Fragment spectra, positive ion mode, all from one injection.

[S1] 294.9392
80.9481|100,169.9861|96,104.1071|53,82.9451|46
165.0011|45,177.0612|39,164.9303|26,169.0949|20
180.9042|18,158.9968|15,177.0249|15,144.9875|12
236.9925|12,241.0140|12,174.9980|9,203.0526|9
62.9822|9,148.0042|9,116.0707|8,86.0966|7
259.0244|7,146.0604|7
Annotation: Likely inorganic or metal-containing ion. A better scan would help confirm this. (p = 0.78). RT = 0.3 min

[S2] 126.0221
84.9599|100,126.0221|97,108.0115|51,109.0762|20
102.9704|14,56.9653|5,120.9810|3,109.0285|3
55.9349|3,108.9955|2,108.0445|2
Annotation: Best structure, with high confidence: Taurine, NCCS(=O)(=O)O (C2H7NO3S, [M+H]+). RT = 0.3 min

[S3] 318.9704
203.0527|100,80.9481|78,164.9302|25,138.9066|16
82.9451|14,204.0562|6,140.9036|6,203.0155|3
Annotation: Likely inorganic or metal-containing ion. A better scan would help confirm this. (p = 0.78). RT = 0.3 min

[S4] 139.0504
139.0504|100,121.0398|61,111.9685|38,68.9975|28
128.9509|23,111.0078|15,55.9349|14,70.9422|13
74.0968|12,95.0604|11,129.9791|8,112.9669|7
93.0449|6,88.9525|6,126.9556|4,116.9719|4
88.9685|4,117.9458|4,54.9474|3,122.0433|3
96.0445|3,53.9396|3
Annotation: Likely formula C6H6N2O2 ([M+H]+, ion C6H7N2O2+). RT = 0.3 min

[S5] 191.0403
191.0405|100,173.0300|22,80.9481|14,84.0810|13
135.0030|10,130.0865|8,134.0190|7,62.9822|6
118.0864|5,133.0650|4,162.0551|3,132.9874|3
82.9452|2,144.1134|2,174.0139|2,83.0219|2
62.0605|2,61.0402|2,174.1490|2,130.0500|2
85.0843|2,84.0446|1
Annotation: Precursor loses H2O to 173.0300. RT = 0.3 min

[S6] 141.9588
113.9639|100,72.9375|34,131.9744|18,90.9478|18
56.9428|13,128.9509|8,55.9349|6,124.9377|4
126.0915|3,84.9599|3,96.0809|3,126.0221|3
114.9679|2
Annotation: Likely inorganic or metal-containing ion. (p = 0.80). RT = 0.3 min

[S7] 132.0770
90.0551|100 = C3H8NO2+,132.0769|63 = C4H10N3O2+ precursor,86.0966|11,70.0655|3
91.0584|3,87.0554|3,114.0663|2,116.0707|2
115.0503|2
Annotation: [M+H]+ of C4H9N3O2, probably Creatine, CN(CC(=O)O)C(=N)N. Class: Carboxylic acids and derivatives. (p = 0.89). RT = 0.3 min.
Possible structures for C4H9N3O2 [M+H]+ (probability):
  Creatine, CN(CC(=O)O)C(=N)N 0.89
  something else 0.11

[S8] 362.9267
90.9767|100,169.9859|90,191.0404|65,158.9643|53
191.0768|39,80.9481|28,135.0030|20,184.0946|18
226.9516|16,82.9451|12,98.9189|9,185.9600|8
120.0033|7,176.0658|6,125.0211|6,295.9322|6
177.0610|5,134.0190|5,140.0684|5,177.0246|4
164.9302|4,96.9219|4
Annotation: Likely inorganic or metal-containing ion. (p = 0.80). RT = 0.2 min

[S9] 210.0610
129.0184|100 = C5H5O4+,149.0600|42,147.0290|38 = C5H7O5+,157.0134|37 = C6H5O5+
139.0028|23,105.0336|23,175.0240|12 = C6H7O6+,111.0078|7 = C5H3O3+
130.0218|5,193.9301|4,158.0167|3,148.0325|3
193.0346|3,68.9975|2,124.9524|2
Annotation: [M+NH4]+ of C6H8O7, probably Citric acid, O=C(O)CC(O)(CC(=O)O)C(=O)O. Class: Carboxylic acids and derivatives. (p = 0.90). RT = 0.4 min.
Possible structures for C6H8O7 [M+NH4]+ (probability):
  Citric acid, O=C(O)CC(O)(CC(=O)O)C(=O)O 0.90
  something else 0.10

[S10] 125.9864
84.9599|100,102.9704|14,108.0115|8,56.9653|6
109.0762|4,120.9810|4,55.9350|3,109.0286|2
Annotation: Probably not a sample metabolite as such: calcium adduct ion, CaC3H4NO2+. (p = 0.65). RT = 0.3 min

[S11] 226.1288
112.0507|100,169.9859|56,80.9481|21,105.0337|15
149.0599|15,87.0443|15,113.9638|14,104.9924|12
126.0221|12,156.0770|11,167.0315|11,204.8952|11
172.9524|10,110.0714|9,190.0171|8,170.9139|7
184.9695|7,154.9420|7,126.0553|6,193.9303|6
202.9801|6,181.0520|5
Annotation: The ion is C8H20NO6+. A better scan would help confirm this. RT = 0.3 min

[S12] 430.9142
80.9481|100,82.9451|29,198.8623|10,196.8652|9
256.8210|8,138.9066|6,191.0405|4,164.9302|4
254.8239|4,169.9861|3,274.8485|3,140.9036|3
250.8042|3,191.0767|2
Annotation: Likely inorganic or metal-containing ion. (p = 0.80). RT = 0.3 min

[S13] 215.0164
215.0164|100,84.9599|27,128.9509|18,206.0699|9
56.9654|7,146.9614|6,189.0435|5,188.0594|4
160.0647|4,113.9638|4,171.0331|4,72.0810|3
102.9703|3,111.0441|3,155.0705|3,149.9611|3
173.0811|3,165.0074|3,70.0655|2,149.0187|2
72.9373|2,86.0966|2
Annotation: Best ion formula, uncertain: C6H8NaO7+. RT = 0.4 min

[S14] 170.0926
124.0871|100 = C6H10N3+,141.0409|49,170.0926|44 = C7H12N3O2+ precursor,109.0762|23 = C6H9N2+
126.9557|17,100.1121|16,152.0094|14,128.9510|14
147.9452|12,98.9843|11,126.0300|11 = C4H4N3O2+,96.0684|10
129.9346|8,84.0446|8 = C4H6NO+,125.0711|8 = C6H9N2O+,109.0649|7
125.0905|7,123.0554|6 = C6H7N2O+,103.9396|6,88.9080|6
130.0500|6,151.0587|5
Annotation: Tentatively 1-Methyl-L-histidine, Cn1cnc(CC(N)C(=O)O)c1 (C7H11N3O2, [M+H]+). Class: Carboxylic acids and derivatives. (p = 0.53). RT = 0.3 min.
Possible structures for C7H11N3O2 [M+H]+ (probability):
  1-Methyl-L-histidine, Cn1cnc(CC(N)C(=O)O)c1 0.53
  N-Methylhistidine, CNC(Cc1cnc[nH]1)C(=O)O 0.09
  something else 0.38

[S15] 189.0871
130.0500|100 = C5H8NO3+,128.9509|36,84.0446|28 = C4H6NO+,84.9599|21
100.9911|20,56.9653|16,146.9613|12,126.0915|12
179.0229|11,84.0809|10 = C5H10N+,144.1132|10,156.0406|9
148.0607|9 = C5H10NO4+,102.0551|8 = C4H8NO2+,119.0018|7,144.0480|7
105.9349|6,130.0865|6 = C6H12NO2+,59.0497|6 = C3H7O+,149.9613|5
90.9478|5,121.9663|5
Annotation: Likely formula C7H12N2O4 ([M+H]+, ion C7H13N2O4+). (p = 0.76). RT = 0.3 min.
Possible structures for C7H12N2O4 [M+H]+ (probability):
  Aceglutamide, CC(=O)NC(CCC(N)=O)C(=O)O 0.27
  2-(methyliminomethylamino)pentanedioic acid, CN=CNC(CCC(=O)O)C(=O)O 0.03
  something else 0.70

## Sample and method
Sample origin: Mus musculus
Acquired on: Q Exactive
Material: serum
Method: C18 positive mode DDA Q Exactive
Dataset: Maternal Infant Mouse Antibiotics
